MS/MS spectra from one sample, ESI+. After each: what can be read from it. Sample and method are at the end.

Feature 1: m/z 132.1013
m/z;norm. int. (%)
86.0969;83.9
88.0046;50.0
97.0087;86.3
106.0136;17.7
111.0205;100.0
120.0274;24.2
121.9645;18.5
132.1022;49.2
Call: Composition C6H14NO2+; not identified further. Some main peaks are unassigned, so the spectrum may be mixed. RT 509 s.

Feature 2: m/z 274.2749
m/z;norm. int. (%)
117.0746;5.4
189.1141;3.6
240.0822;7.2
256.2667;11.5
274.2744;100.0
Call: Composition C16H36NO2+; not identified further. This scan alone may not settle the call. RT 522 s.

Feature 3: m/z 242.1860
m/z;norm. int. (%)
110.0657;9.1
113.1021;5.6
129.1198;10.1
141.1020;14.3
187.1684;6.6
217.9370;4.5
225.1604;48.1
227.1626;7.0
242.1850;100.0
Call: Ion formula probably C12H24N3O2+. This scan alone may not settle the call. RT 508 s.

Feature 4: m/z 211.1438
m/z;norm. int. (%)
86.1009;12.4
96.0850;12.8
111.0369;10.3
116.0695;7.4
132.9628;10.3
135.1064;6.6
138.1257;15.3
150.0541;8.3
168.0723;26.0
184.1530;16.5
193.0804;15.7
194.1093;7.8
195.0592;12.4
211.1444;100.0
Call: Composition C11H19N2O2+; not identified further. This scan alone may not settle the call. RT 518 s.

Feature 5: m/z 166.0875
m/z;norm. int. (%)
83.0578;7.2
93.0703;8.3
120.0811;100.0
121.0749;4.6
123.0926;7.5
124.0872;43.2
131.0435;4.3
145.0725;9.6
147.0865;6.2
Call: Losses from the precursor: CH2O2 to 120.0811. Small ions: 120.0811 C8H10N+, 93.0703 C7H9+. No confident formula. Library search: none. RT 507 s.

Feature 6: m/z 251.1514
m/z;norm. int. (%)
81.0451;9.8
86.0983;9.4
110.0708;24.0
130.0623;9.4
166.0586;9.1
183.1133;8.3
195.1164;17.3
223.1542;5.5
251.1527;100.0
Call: Small ions: 110.0708 C5H8N3+, 81.0451 C4H5N2+. No confident formula. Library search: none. RT 535 s.

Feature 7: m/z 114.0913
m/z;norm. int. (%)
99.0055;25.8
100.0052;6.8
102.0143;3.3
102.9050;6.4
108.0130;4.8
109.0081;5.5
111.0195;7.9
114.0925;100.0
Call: Composition C6H12NO+; not identified further. This scan alone may not settle the call. RT 511 s.

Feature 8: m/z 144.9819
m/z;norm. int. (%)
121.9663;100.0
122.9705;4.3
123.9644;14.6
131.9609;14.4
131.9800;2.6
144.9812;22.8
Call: Likely inorganic or metal-containing ion. RT 532 s.

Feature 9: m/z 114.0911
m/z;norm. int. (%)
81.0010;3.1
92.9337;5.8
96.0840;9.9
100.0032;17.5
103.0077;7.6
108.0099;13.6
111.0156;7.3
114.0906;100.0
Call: Ion formula probably C6H12NO+. RT 510 s.

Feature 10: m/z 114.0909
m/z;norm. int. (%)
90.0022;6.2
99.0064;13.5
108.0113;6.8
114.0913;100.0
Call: Ion formula probably C6H12NO+. RT 533 s.

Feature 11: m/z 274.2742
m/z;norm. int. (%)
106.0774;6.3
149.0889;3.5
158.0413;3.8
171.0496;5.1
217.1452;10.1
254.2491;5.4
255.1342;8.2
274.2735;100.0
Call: Ion formula probably C16H36NO2+. RT 520 s.

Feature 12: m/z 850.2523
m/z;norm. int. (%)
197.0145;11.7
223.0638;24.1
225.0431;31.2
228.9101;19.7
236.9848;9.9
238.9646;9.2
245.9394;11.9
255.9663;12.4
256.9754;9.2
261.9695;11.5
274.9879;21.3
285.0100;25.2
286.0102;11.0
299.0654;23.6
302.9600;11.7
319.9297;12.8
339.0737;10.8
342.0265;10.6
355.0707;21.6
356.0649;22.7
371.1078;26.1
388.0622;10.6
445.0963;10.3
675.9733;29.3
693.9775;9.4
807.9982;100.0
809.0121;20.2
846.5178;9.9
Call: Likely siloxane background ion. This scan alone may not settle the call. RT 532 s.

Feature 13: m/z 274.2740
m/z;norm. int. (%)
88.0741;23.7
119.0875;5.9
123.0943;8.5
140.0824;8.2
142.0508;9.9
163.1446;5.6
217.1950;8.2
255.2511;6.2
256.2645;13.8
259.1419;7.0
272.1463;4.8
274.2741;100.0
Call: Ion formula probably C16H36NO2+. RT 523 s.

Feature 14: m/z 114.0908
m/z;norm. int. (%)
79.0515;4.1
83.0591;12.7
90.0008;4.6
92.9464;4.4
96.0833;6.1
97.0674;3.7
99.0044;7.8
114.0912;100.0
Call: Composition C6H12NO+; not identified further. This scan alone may not settle the call. RT 529 s.

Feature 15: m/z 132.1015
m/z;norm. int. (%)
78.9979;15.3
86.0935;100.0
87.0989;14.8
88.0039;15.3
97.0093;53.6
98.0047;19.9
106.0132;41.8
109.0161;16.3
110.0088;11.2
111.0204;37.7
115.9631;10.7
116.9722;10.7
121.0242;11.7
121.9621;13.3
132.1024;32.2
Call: Composition C6H14NO2+; not identified further. This scan alone may not settle the call. Some main peaks are unassigned, so the spectrum may be mixed. RT 523 s.

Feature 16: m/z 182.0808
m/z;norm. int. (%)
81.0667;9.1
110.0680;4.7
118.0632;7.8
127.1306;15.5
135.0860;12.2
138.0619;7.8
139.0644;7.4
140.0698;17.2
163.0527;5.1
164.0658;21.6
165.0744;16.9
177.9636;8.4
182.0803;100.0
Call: Composition C9H12NO3+; not identified further. This scan alone may not settle the call. RT 512 s.

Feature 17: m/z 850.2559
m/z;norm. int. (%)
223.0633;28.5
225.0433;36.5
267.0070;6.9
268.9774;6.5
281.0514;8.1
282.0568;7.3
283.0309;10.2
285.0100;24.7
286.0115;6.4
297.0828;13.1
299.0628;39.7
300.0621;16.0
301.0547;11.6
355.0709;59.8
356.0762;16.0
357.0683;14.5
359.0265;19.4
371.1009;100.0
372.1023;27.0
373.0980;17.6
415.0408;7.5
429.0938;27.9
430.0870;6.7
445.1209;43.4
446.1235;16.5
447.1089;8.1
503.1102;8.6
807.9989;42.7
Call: Likely siloxane background ion. RT 530 s.

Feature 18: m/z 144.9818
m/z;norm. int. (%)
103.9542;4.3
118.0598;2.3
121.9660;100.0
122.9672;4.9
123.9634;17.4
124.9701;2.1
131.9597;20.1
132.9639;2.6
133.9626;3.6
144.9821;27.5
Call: Likely inorganic or metal-containing ion. RT 533 s.

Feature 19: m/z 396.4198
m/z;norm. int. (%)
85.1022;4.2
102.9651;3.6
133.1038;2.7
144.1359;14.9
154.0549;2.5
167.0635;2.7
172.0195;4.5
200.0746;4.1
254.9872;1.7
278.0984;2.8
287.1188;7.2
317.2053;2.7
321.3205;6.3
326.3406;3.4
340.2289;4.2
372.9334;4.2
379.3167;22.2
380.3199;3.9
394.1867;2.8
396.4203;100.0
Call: Ion formula probably C26H54NO+. This scan alone may not settle the call. RT 534 s.

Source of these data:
Source given for the study: Escherichia coli
Mass spectrometer: maXis 4G
Run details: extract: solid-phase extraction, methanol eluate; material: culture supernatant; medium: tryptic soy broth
Project: AMG Bloom Attack
Keywords: bacteria, cultures, bloom
